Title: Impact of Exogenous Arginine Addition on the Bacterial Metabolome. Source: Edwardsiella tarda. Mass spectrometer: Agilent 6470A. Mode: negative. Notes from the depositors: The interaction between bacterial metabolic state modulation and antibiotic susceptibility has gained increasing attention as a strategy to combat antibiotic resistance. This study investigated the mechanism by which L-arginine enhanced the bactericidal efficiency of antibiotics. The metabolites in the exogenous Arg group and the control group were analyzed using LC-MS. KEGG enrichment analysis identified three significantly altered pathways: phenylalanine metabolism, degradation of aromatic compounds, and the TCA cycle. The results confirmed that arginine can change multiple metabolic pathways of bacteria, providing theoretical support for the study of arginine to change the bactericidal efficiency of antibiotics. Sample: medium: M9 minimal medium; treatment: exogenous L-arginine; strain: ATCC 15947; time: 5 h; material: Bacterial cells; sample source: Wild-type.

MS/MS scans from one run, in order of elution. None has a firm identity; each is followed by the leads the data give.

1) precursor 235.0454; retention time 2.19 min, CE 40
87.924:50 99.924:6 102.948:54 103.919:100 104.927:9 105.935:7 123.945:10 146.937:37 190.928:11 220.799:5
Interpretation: Reads as inorganic or metal-containing ion. Estimated probability 0.80. The spectrum may be mixed.

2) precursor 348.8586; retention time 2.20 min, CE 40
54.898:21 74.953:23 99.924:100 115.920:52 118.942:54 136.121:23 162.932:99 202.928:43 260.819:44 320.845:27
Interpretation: Reads as inorganic or metal-containing ion. Estimated probability 0.80.

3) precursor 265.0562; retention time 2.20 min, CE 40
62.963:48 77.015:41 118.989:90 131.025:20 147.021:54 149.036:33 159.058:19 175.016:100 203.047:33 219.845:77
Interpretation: Reads as inorganic or metal-containing ion. A better scan would help confirm this. Estimated probability 0.78. The spectrum may be mixed.
